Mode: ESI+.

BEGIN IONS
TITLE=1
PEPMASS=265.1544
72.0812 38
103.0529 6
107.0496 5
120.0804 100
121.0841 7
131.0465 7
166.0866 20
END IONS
Likely formula C14H20N2O3 ([M+H]+, ion C14H21N2O3+). Class: Carboxylic acids and derivatives. Retention 2.2 min.
Possible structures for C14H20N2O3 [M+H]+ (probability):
Valylphenylalanine, CC(C)C(N)C(=O)NC(Cc1ccccc1)C(=O)O (10%)
none of these (90%)
Peaks:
166.0866 C9H12NO2+ loss of C5H9NO
120.0804 C8H10N+ loss of C6H11NO3
107.0496 C7H7O+ loss of C7H14N2O2
103.0529 C8H7+ loss of C6H14N2O3
72.0812 C4H10N+ loss of C10H11NO3

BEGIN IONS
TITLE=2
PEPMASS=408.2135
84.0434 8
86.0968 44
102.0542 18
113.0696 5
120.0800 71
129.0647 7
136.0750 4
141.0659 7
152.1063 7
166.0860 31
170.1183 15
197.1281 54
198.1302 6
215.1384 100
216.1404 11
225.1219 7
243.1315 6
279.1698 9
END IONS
Tentatively Glu-Ile-Phe, CCC(C)C(NC(=O)C(N)CCC(=O)O)C(=O)NC(Cc1ccccc1)C(=O)O or a related isomer (C20H29N3O6, [M+H]+). Class: Polypeptides. Retention 3.3 min.
Possible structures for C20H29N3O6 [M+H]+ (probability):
Glu-Leu-Phe, CC(C)CC(NC(=O)C(N)CCC(=O)O)C(=O)NC(Cc1ccccc1)C(=O)O (30%)
Glu-Ile-Phe, CCC(C)C(NC(=O)C(N)CCC(=O)O)C(=O)NC(Cc1ccccc1)C(=O)O (28%)
none of these (42%)
Peaks:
279.1698 C15H23N2O3+ loss of C5H7NO3
225.1219 C11H17N2O3+ loss of C9H13NO3
215.1384 C10H19N2O3+ loss of C10H11NO3
197.1281 C10H17N2O2+
166.0860 C9H12NO2+
152.1063 C9H14NO+
141.0659 C6H9N2O2+
136.0750 C8H10NO+
129.0647 C5H9N2O2+
120.0800 C8H10N+
113.0696 C5H9N2O+
102.0542 C4H8NO2+
86.0968 C5H12N+
84.0434 C4H6NO+

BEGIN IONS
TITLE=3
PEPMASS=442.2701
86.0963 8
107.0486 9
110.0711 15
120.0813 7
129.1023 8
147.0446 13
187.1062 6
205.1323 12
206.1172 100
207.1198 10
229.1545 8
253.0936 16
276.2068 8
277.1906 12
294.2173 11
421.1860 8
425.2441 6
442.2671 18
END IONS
Likely formula C25H35N3O4 ([M+H]+, ion C25H36N3O4+). Class: Phenols. Retention 3.1 min.
Possible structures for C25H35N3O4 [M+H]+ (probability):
NCCCCN(CCCNC(=O)CCc1ccc(O)cc1)C(=O)CCc1ccc(O)cc1 (in silico) (13%)
O=C(CCc1ccc(O)cc1)NCCCCNCCCNC(=O)CCc1ccc(O)cc1 (in silico) (5%)
none of these (82%)
Peaks:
442.2671 precursor
425.2441 C25H33N2O4+ loss of NH3
294.2173 C16H28N3O2+ loss of C9H8O2
277.1906 C16H25N2O2+ loss of C9H11NO2
276.2068 C16H26N3O+ loss of C9H10O3
229.1545 C11H21N2O3+
206.1172 C12H16NO2+
205.1323 C12H17N2O+
187.1062 C8H15N2O3+
129.1023 C6H13N2O+
120.0813 C8H10N+
110.0711 C5H8N3+
107.0486 C7H7O+
86.0963 C5H12N+

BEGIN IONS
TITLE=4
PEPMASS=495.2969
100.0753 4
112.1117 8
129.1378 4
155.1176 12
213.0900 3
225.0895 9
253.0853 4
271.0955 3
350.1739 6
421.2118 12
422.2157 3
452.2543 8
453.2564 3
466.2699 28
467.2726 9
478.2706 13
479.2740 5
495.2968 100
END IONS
Likely formula C28H38N4O4 ([M+H]+, ion C28H39N4O4+). Class: Macrolactams. Retention 2.8 min.
Possible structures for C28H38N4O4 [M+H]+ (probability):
O=C1CC2NCCCNCCCCN(CCCN1)C(=O)CCc1ccc(O)c(c1)Oc1ccc2cc1 (in silico) (17%)
none of these (83%)
Peaks:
495.2968 precursor
478.2706 C28H36N3O4+ loss of NH3
466.2699 C27H36N3O4+ loss of CH3N
452.2543 C26H34N3O4+ loss of C2H5N
421.2118 C25H29N2O4+ loss of C3H10N2
350.1739 C22H24NO3+ loss of C6H15N3O
253.0853 C16H13O3+
225.0895 C15H13O2+
213.0900 C14H13O2+
155.1176 C8H15N2O+
129.1378 C7H17N2+
112.1117 C7H14N+
100.0753 C5H10NO+

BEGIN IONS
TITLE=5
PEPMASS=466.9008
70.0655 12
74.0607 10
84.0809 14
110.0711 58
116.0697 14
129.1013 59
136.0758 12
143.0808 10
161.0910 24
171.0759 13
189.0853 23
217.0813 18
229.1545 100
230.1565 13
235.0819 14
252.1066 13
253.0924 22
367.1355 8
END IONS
Fragments with one fitting formula: 161.0910 C6H13N2O3+, 143.0808 C6H11N2O2+, 136.0758 C8H10NO+, 116.0697 C5H10NO2+, 84.0809 C5H10N+, 74.0607 C3H8NO+, 70.0655 C4H8N+. Retention 2.8 min.

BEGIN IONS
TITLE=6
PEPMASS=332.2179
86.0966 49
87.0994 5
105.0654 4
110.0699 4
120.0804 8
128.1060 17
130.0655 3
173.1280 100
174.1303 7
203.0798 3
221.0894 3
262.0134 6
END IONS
Tentatively Ser-Ile-Leu, CCC(C)C(NC(=O)C(N)CO)C(=O)NC(CC(C)C)C(=O)O or a related isomer (C15H29N3O5, [M+H]+). Class: Carboxylic acids and derivatives. Retention 3.0 min.
Possible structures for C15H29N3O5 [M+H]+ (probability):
Ser-Ile-Ile, CCC(C)C(NC(=O)C(NC(=O)C(N)CO)C(C)CC)C(=O)O (16%)
Ser-Ile-Leu, CCC(C)C(NC(=O)C(N)CO)C(=O)NC(CC(C)C)C(=O)O (10%)
Ser-Leu-Leu, CC(C)CC(NC(=O)C(CC(C)C)NC(=O)C(N)CO)C(=O)O (4%)
Ser-Leu-Ile, CCC(C)C(NC(=O)C(CC(C)C)NC(=O)C(N)CO)C(=O)O (4%)
none of these (66%)
Peaks:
173.1280 C8H17N2O2+ loss of C7H13NO3
128.1060 C7H14NO+
120.0804 C8H10N+
86.0966 C5H12N+

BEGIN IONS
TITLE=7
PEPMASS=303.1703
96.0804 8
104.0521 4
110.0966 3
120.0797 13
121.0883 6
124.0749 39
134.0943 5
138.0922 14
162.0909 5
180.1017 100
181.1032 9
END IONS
Ion formula probably C17H23N2O3+. Retention 3.5 min.
Peaks:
180.1017 C10H14NO2+ loss of C7H9NO
162.0909 C10H12NO+ loss of C7H11NO2
124.0749 C7H10NO+ loss of C10H13NO2
120.0797 C8H10N+ loss of C9H13NO3
96.0804 C6H10N+

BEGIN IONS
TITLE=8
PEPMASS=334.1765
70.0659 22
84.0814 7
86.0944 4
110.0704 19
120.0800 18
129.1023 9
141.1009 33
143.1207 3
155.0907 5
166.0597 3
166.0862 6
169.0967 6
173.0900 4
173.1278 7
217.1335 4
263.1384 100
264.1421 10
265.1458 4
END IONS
Likely Ala-Pro-Phe, CC(N)C(=O)N1CCCC1C(=O)NC(Cc1ccccc1)C(=O)O or a close isomer (C17H23N3O4, [M+H]+). Class: Polypeptides. Retention 2.6 min.
Possible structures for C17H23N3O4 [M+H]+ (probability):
Ala-Pro-Phe, CC(N)C(=O)N1CCCC1C(=O)NC(Cc1ccccc1)C(=O)O (72%)
none of these (28%)
Peaks:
263.1384 C14H19N2O3+ loss of C3H5NO
217.1335 C13H17N2O+ loss of C4H7NO3
173.1278 C8H17N2O2+ loss of C9H7NO2
169.0967 C8H13N2O2+ loss of C9H11NO2
166.0862 C9H12NO2+ loss of C8H12N2O2
141.1009 C7H13N2O+ loss of C10H11NO3
129.1023 C6H13N2O+
120.0800 C8H10N+
110.0704 C5H8N3+
84.0814 C5H10N+

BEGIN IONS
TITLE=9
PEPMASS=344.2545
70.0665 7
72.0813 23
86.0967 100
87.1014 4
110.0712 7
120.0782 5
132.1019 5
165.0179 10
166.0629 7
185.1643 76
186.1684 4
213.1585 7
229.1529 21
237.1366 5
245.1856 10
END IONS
Tentatively Val-Leu-Ile, CCC(C)C(NC(=O)C(CC(C)C)NC(=O)C(N)C(C)C)C(=O)O or a related isomer (C17H33N3O4, [M+H]+). Class: Polypeptides. Retention 3.1 min.
Possible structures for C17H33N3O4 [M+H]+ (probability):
Val-Ile-Ile, CCC(C)C(NC(=O)C(NC(=O)C(N)C(C)C)C(C)CC)C(=O)O (6%)
Val-Ile-Leu, CCC(C)C(NC(=O)C(N)C(C)C)C(=O)NC(CC(C)C)C(=O)O (4%)
Val-Leu-Ile, CCC(C)C(NC(=O)C(CC(C)C)NC(=O)C(N)C(C)C)C(=O)O (3%)
none of these (87%)
Peaks:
245.1856 C12H25N2O3+ loss of C5H9NO
229.1529 C11H21N2O3+ loss of C6H13NO
213.1585 C11H21N2O2+ loss of C6H13NO2
185.1643 C10H21N2O+ loss of C7H13NO3
165.0179 C8H5O4+ loss of C9H29N3
132.1019 C6H14NO2+
110.0712 C5H8N3+
86.0967 C5H12N+
72.0813 C4H10N+

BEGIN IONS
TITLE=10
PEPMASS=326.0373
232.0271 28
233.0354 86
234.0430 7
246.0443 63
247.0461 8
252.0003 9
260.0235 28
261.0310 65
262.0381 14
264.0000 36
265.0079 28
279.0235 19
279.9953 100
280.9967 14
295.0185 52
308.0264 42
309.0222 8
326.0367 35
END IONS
Likely Urothion, CSc1c(C(O)CO)sc2nc3nc(N)[nH]c(=O)c3nc12 (C11H11N5O3S2, [M+H]+). Retention 1.5 min.
Possible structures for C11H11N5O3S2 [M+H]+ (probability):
Urothion, CSc1c(C(O)CO)sc2nc3nc(N)[nH]c(=O)c3nc12 (78%)
none of these (22%)
Peaks:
326.0367 precursor
308.0264 C11H10N5O2S2+ loss of H2O
295.0185 C10H9N5O2S2+•
279.9953 C9H6N5O2S2+ loss of C2H6O
279.0235 C10H9N5OS2+•
264.0000 C9H6N5OS2+ from *c1sc2nc3nc(N)[nH]c(=O)c3nc2c1SC
262.0381 C10H8N5O2S+ loss of CH4OS
261.0310 C10H7N5O2S+•
260.0235 C10H6N5O2S+ loss of CH6OS
252.0003 C8H6N5OS2+ loss of C3H6O2
246.0443 C10H8N5OS+ loss of CH4O2S
234.0430 C9H8N5OS+ loss of C2H4O2S
233.0354 C9H7N5OS+•
232.0271 C9H6N5OS+ loss of C2H6O2S

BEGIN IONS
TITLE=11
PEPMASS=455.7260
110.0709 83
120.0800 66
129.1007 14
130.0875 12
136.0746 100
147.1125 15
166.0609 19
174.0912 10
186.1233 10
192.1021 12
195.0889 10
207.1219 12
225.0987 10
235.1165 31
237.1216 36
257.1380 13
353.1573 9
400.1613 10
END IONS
Fragments with one fitting formula: 120.0800 C8H10N+. Commonly read as 120.0800 (phenylalanine immonium), though other structures fit. Retention 3.3 min.

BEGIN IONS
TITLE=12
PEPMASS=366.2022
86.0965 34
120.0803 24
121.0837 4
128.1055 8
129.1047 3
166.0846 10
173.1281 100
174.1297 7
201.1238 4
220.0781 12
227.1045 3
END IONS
Tentatively Ser-Leu-Phe, CC(C)CC(NC(=O)C(N)CO)C(=O)NC(Cc1ccccc1)C(=O)O or a related isomer (C18H27N3O5, [M+H]+). Class: Polypeptides. Retention 3.3 min.
Possible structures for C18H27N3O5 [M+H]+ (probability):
Ser-Leu-Phe, CC(C)CC(NC(=O)C(N)CO)C(=O)NC(Cc1ccccc1)C(=O)O (26%)
Ser-Ile-Phe, CCC(C)C(NC(=O)C(N)CO)C(=O)NC(Cc1ccccc1)C(=O)O (7%)
none of these (67%)
Peaks:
173.1281 C8H17N2O2+ loss of C10H11NO3
120.0803 C8H10N+
86.0965 C5H12N+

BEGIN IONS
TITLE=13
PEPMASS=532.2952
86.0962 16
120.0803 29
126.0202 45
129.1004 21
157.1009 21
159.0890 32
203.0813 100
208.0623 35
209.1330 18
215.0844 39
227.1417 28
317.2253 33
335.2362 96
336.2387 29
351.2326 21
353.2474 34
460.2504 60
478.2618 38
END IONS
Likely formula C26H45NO8S ([M+H]+, ion C26H46NO8S+). Class: Steroids and steroid derivatives. Retention 3.6 min.
Peaks:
478.2618 C26H40NO5S+ loss of 3 H2O
460.2504 C26H38NO4S+ loss of H8O4
353.2474 C24H33O2+ loss of C2H13NO6S
335.2362 C24H31O+ loss of C2H15NO7S
317.2253 C24H29+
227.1417 C16H19O+
215.0844 C17H11+
208.0623 C7H14NO4S+
157.1009 C12H13+
120.0803 C8H10N+
86.0962 C5H12N+

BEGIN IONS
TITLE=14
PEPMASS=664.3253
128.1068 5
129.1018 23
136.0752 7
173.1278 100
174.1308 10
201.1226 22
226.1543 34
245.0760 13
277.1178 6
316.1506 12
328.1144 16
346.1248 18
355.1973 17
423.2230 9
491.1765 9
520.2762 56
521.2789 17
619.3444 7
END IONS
Fragments with one fitting formula: 129.1018 C6H13N2O+, 128.1068 C7H14NO+. Retention 3.3 min.

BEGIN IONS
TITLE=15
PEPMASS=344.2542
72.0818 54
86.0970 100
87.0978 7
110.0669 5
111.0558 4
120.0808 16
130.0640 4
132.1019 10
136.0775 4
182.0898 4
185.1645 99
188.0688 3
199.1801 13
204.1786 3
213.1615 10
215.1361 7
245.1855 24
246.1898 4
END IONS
Tentatively Val-Leu-Ile, CCC(C)C(NC(=O)C(CC(C)C)NC(=O)C(N)C(C)C)C(=O)O or a related isomer (C17H33N3O4, [M+H]+). Class: Polypeptides. Retention 3.3 min.
Possible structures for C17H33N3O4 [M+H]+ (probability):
Val-Ile-Ile, CCC(C)C(NC(=O)C(NC(=O)C(N)C(C)C)C(C)CC)C(=O)O (6%)
Val-Ile-Leu, CCC(C)C(NC(=O)C(N)C(C)C)C(=O)NC(CC(C)C)C(=O)O (4%)
Val-Leu-Ile, CCC(C)C(NC(=O)C(CC(C)C)NC(=O)C(N)C(C)C)C(=O)O (3%)
none of these (87%)
Peaks:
245.1855 C12H25N2O3+ loss of C5H9NO
199.1801 C11H23N2O+ loss of C6H11NO3
185.1645 C10H21N2O+ loss of C7H13NO3
132.1019 C6H14NO2+
120.0808 C8H10N+
86.0970 C5H12N+

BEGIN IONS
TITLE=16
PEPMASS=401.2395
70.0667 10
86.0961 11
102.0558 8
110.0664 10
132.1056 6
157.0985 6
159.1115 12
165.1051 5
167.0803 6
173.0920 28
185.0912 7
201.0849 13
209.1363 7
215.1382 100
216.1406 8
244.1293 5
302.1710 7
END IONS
Likely formula C18H32N4O6 ([M+H]+, ion C18H33N4O6+). Retention 1.5 min.
Possible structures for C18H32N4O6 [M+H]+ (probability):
CC(C)C(NC(=O)C1CCCN1C(=O)C(NC(=O)C(N)CO)C(C)C)C(=O)O (in silico) (7%)
CC(C)C(N)C(=O)NC(CO)C(=O)N1CCCC1C(=O)NC(C(=O)O)C(C)C (in silico) (5%)
none of these (88%)
Peaks:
244.1293 C10H18N3O4+ loss of C8H15NO2
215.1382 C10H19N2O3+ loss of C8H14N2O3
185.0912 C8H13N2O3+
173.0920 C7H13N2O3+
167.0803 C8H11N2O2+
159.1115 C7H15N2O2+
86.0961 C5H12N+

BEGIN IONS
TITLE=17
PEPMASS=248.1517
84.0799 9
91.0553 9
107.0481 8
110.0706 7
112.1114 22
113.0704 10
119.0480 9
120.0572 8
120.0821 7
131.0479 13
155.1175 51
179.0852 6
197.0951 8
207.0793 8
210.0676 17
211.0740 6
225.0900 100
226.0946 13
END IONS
Fragments with one fitting formula: 155.1175 C8H15N2O+, 113.0704 C5H9N2O+, 112.1114 C7H14N+, 110.0706 C5H8N3+, 84.0799 C5H10N+. Retention 2.8 min.

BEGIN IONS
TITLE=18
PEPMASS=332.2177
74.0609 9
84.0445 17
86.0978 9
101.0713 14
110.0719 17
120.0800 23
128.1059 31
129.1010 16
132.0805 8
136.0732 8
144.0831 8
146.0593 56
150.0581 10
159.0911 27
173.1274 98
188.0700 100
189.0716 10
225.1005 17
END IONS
Likely formula C15H29N3O5 ([M+H]+, ion C15H30N3O5+). Retention 2.5 min.
Possible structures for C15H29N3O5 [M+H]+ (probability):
Thr-Val-Leu, CC(C)CC(NC(=O)C(NC(=O)C(N)C(C)O)C(C)C)C(=O)O (13%)
Thr-Val-Ile, CCC(C)C(NC(=O)C(NC(=O)C(N)C(C)O)C(C)C)C(=O)O (7%)
none of these (80%)
Peaks:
173.1274 C8H17N2O2+ loss of C7H13NO3
159.0911 C10H11N2+ loss of C5H19NO5
146.0593 C9H8NO+ loss of C6H22N2O4
132.0805 C9H10N+
129.1010 C6H13N2O+
128.1059 C7H14NO+
120.0800 C8H10N+
101.0713 C4H9N2O+
84.0445 C4H6NO+

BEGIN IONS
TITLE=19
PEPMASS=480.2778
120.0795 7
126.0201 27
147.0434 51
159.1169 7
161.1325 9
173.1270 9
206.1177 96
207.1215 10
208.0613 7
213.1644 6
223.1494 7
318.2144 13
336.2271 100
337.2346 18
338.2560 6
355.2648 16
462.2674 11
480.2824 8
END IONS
Ion formula probably C26H42NO5S+. Retention 3.6 min.
Peaks:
462.2674 C26H40NO4S+ loss of H2O
355.2648 C21H39O2S+ loss of C5H3NO3
337.2346 C20H33O4+ loss of C6H9NOS
336.2271 C20H32O4+•
223.1494 C14H23S+
206.1177 C12H16NO2+
161.1325 C12H17+
159.1169 C12H15+
147.0434 C9H7O2+
120.0795 C8H10N+

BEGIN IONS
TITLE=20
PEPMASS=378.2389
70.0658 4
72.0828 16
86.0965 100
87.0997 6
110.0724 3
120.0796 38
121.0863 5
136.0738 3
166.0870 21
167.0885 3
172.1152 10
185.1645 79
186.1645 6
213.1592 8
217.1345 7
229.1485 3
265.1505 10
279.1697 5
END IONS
Tentatively Val-Ile-Phe, CCC(C)C(NC(=O)C(N)C(C)C)C(=O)NC(Cc1ccccc1)C(=O)O or a related isomer (C20H31N3O4, [M+H]+). Class: Polypeptides. Retention 3.4 min.
Possible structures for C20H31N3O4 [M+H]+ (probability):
Val-Leu-Phe, CC(C)CC(NC(=O)C(N)C(C)C)C(=O)NC(Cc1ccccc1)C(=O)O (19%)
Val-Ile-Phe, CCC(C)C(NC(=O)C(N)C(C)C)C(=O)NC(Cc1ccccc1)C(=O)O (8%)
none of these (73%)
Peaks:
279.1697 C15H23N2O3+ loss of C5H9NO
213.1592 C11H21N2O2+ loss of C9H11NO2
185.1645 C10H21N2O+ loss of C10H11NO3
121.0863 C5H13O3+
120.0796 C8H10N+
86.0965 C5H12N+
70.0658 C4H8N+

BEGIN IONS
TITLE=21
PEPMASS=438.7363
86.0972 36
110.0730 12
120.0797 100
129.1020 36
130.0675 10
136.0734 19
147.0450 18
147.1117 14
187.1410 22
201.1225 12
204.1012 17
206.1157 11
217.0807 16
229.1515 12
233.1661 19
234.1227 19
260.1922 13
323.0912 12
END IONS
Fragments with one fitting formula: 147.1117 C6H15N2O2+, 129.1020 C6H13N2O+, 120.0797 C8H10N+. Commonly read as 120.0797 (phenylalanine immonium), though other structures fit. Retention 3.3 min.

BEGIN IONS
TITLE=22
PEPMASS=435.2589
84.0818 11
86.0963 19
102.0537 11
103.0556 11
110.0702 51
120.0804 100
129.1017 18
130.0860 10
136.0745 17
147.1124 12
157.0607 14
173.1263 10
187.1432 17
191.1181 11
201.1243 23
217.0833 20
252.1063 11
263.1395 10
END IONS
Fragments with one fitting formula: 147.1124 C6H15N2O2+, 130.0860 C6H12NO2+, 120.0804 C8H10N+, 110.0702 C5H8N3+, 102.0537 C4H8NO2+, 86.0963 C5H12N+. Commonly read as 120.0804 (phenylalanine immonium), 110.0702 (histidine immonium), 86.0963 (leucine or isoleucine immonium), though other structures fit. Retention 3.0 min.

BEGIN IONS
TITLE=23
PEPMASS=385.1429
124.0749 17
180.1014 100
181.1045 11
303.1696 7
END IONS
Ranked ion formulas (unconfirmed): C17H25N2O6S+, score 0.45. Retention 3.5 min.

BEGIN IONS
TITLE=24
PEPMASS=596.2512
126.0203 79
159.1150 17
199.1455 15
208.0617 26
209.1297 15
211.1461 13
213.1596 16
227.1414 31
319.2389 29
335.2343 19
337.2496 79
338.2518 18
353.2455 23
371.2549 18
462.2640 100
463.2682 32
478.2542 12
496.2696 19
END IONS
Tentatively 3-Sulfocholyltaurine, CC(CCC(=O)NCCS(=O)(=O)O)C1CCC2C3C(O)CC4CC(OS(=O)(=O)O)CCC4(C)C3CC(O)C12C or a related isomer (C26H45NO10S2, [M+H]+). Class: Steroids and steroid derivatives. Retention 3.7 min.
Possible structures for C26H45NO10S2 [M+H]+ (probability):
3-Sulfocholyltaurine, CC(CCC(=O)NCCS(=O)(=O)O)C1CCC2C3C(O)CC4CC(OS(=O)(=O)O)CCC4(C)C3CC(O)C12C (40%)
CC(CCC(=O)NCCS(=O)(=O)O)C1CCC2C3C(OS(=O)(=O)O)CC4CC(O)CCC4(C)C3CC(O)C12C (13%)
CC(CCC(=O)NCCS(=O)(=O)O)C1CCC2C3C(OS(=O)(=O)O)C(O)C4CC(O)CCC4(C)C3CCC12C (6%)
none of these (41%)
Peaks:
496.2696 C26H42NO6S+ loss of H4O4S
478.2542 C26H38O8+•
371.2549 C24H35O3+
353.2455 C24H33O2+
337.2496 C24H33O+
335.2343 C24H31O+
227.1414 C16H19O+
211.1461 C16H19+

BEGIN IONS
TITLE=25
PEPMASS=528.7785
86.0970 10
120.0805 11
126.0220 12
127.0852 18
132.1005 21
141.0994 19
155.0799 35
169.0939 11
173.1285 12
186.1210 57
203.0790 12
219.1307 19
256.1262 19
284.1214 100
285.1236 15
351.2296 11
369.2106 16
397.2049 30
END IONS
Fragments with one fitting formula: 120.0805 C8H10N+, 86.0970 C5H12N+. Retention 3.7 min.

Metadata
Species: Mus musculus
Mass spectrometer: impact
Method: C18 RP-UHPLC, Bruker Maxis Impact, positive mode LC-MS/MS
